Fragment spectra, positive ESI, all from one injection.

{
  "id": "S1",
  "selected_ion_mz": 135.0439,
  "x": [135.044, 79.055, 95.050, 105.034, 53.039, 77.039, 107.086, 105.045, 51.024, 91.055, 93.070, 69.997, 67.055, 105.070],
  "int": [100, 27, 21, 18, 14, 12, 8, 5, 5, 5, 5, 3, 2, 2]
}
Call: Tentatively Piperonyl alcohol, OCc1ccc2c(c1)OCO2 (C8H8O3, [M+H-H2O]+). Confidence 0.52. Collision energy 27.5.
Peak formulas, by exact mass: m/z 51.024 C4H3+ (C4H4O2 lost); m/z 53.039 C4H5+ (C4H2O2 lost); m/z 77.039 C6H5+ (C2H2O2 lost); m/z 79.055 C6H7+ (C2O2 lost); m/z 91.055 C7H7+ (CO2 lost); m/z 105.034 C7H5O+ (CH2O lost); m/z 135.044 C8H7O2+ (precursor)
Possible structures for C8H8O3 [M+H-H2O]+ (probability): Piperonyl alcohol, OCc1ccc2c(c1)OCO2 0.52; 1,3-benzodioxol-4-ylmethanol, OCc1cccc2c1OCO2 0.03; something else 0.45

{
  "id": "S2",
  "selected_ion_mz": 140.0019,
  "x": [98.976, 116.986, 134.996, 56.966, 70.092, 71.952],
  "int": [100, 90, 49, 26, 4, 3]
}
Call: Reads as inorganic or metal-containing ion. Confidence 0.80. Collision energy 27.5.

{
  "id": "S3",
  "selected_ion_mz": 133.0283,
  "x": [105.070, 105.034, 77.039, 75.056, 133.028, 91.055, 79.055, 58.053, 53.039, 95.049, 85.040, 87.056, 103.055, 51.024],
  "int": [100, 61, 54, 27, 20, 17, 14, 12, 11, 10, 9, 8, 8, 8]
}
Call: Tentative composition C8H5O2+. Collision energy 27.5.

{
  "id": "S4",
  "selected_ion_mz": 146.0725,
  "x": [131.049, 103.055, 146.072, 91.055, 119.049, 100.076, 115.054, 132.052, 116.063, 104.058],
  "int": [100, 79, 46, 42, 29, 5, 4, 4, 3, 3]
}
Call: Low-mass fragments fit 103.055 C8H7+, 91.055 C7H7+. Commonly read as 91.055 (benzyl or tropylium), though other structures fit. Collision energy 27.5.

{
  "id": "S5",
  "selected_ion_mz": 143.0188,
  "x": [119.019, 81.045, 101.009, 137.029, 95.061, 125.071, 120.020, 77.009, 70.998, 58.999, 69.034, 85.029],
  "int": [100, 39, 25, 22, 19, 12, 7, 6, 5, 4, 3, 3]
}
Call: Mass differences fit C2H2O to 101.009. Collision energy 27.5.

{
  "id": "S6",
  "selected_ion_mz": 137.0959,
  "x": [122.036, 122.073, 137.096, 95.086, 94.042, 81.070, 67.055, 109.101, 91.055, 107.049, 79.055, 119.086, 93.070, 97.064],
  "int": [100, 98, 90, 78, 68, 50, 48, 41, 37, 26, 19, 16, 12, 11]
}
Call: Likely formula C9H12O ([M+H]+, ion C9H13O+). Confidence 0.96. Collision energy 27.5.
Peak formulas, by exact mass: m/z 67.055 C5H7+ (C4H6O lost); m/z 79.055 C6H7+ (C3H6O lost); m/z 81.070 C6H9+ (C3H4O lost); m/z 91.055 C7H7+ (C2H6O lost); m/z 93.070 C7H9+ (C2H4O lost); m/z 94.042 C6H6O+•; m/z 95.086 C7H11+ (C2H2O lost); m/z 97.064 C6H9O+ (C3H4 lost); m/z 107.049 C7H7O+ (C2H6 lost); m/z 109.101 C8H13+ (CO lost); m/z 119.086 C9H11+ (H2O lost); m/z 122.073 C8H10O+•; m/z 137.096 C9H13O+ (precursor)
Possible structures for C9H12O [M+H]+ (probability): Mesitol, Cc1cc(C)c(O)c(C)c1 0.40; 2,4,4-trimethylcyclohexa-2,5-dien-1-one, CC1=CC(C)(C)C=CC1=O 0.20; 2,3,6-Trimethylphenol, Cc1ccc(C)c(O)c1C 0.06; 3,4,5-trimethylphenol, Cc1cc(O)cc(C)c1C 0.05; 2,3,5-trimethylphenol, Cc1cc(C)c(C)c(O)c1 0.04; something else 0.25

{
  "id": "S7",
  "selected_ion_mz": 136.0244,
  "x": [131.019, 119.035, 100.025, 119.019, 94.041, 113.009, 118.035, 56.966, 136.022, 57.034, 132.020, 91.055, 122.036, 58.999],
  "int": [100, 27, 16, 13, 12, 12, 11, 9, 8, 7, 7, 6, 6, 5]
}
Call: Reads as magnesium adduct ion (MgC5H6NO2+). Confidence 0.58. Collision energy 27.5.

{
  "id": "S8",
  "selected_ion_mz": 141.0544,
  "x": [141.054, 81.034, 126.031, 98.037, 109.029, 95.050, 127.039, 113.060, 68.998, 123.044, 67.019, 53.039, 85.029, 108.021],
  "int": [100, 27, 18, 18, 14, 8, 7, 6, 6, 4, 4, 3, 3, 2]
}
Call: Tentatively 5-Methoxyresorcinol, COc1cc(O)cc(O)c1 (C7H8O3, [M+H]+). Confidence 0.69. Collision energy 27.5.
Peak formulas, by exact mass: m/z 53.039 C4H5+ (C3H4O3 lost); m/z 67.019 C4H3O+ (C3H6O2 lost); m/z 68.998 C3HO2+ (C4H8O lost); m/z 81.034 C5H5O+ (C2H4O2 lost); m/z 85.029 C4H5O2+ (C3H4O lost); m/z 95.050 C6H7O+ (CH2O2 lost); m/z 109.029 C6H5O2+ (CH4O lost); m/z 113.060 C6H9O2+ (CO lost); m/z 123.044 C7H7O2+ (H2O lost); m/z 126.031 C6H6O3+•; m/z 127.039 C6H7O3+ (CH2 lost); m/z 141.054 C7H9O3+ (precursor)
Possible structures for C7H8O3 [M+H]+ (probability): 5-Methoxyresorcinol, COc1cc(O)cc(O)c1 0.69; something else 0.31

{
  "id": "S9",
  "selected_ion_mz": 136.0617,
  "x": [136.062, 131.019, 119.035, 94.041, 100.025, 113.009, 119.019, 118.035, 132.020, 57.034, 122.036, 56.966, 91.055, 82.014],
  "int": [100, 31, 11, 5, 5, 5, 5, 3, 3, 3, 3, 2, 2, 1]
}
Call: Tentative composition C5H6N5+. The call may need more than this one scan. Collision energy 27.5.

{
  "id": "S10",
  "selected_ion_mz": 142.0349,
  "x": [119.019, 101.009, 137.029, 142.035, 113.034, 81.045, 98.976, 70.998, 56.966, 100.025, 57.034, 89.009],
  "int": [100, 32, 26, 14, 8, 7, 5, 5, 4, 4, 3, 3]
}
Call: Reads as magnesium adduct ion (MgC4H8NO3+). Confidence 0.95. Collision energy 27.5.

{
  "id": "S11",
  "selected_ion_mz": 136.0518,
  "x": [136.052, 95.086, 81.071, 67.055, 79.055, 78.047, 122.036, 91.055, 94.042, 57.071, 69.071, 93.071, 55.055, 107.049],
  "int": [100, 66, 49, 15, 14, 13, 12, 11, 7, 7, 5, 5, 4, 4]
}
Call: Mass differences fit C2H2O to 94.042. Low-mass fragments fit 107.049 C7H7O+, 91.055 C7H7+. Commonly read as 91.055 (benzyl or tropylium), though other structures fit. Collision energy 27.5.

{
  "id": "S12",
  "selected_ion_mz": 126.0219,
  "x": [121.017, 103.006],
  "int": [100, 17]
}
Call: Reads as calcium adduct ion (CaC4H8NO+). Confidence 0.69. Collision energy 27.5.

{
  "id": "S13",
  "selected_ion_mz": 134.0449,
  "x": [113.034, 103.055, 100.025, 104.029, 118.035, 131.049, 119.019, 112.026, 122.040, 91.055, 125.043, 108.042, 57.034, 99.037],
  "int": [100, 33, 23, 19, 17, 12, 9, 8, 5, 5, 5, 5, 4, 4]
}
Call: Not annotated. Collision energy 27.5.

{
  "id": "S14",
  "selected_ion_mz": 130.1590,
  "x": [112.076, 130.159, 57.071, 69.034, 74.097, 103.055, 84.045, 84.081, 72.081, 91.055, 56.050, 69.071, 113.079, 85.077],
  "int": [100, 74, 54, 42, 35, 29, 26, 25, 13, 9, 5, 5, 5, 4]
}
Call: The ion is C8H20N+. Much of the strong signal is not assigned to this ion. Collision energy 27.5.

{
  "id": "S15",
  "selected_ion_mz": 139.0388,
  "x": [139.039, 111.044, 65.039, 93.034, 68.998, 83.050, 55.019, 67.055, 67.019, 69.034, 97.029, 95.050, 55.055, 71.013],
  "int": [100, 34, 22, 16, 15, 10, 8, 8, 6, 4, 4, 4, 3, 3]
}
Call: Likely formula C7H6O3 ([M+H]+, ion C7H7O3+). Confidence 0.86. Collision energy 27.5.
Peak formulas, by exact mass: m/z 55.019 C3H3O+ (C4H4O2 lost); m/z 55.055 C4H7+ (C3O3 lost); m/z 65.039 C5H5+ (C2H2O3 lost); m/z 67.019 C4H3O+ (C3H4O2 lost); m/z 67.055 C5H7+ (C2O3 lost); m/z 68.998 C3HO2+ (C4H6O lost); m/z 69.034 C4H5O+ (C3H2O2 lost); m/z 71.013 C3H3O2+ (C4H4O lost); m/z 83.050 C5H7O+ (C2O2 lost); m/z 93.034 C6H5O+ (CH2O2 lost); m/z 95.050 C6H7O+ (CO2 lost); m/z 97.029 C5H5O2+ (C2H2O lost); m/z 111.044 C6H7O2+ (CO lost); m/z 139.039 C7H7O3+ (precursor)
Possible structures for C7H6O3 [M+H]+ (probability): 3,6-dihydroxycyclohepta-2,4,6-trien-1-one, O=c1cc(O)ccc(O)c1 0.14; 6-methyl-4-oxopyran-2-carbaldehyde, Cc1cc(=O)cc(C=O)o1 0.10; 2-ethenyl-3-hydroxypyran-4-one, C=Cc1occc(=O)c1O 0.06; 3-ethenyl-4-hydroxypyran-2-one, C=Cc1c(O)ccoc1=O 0.04; something else 0.66

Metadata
Species named by the depositors: Cinnamomum camphora
MS platform: Q Exactive
Dataset: Reference metabolome of Cinnamomum camphora, several tissues, redundant spectra removed
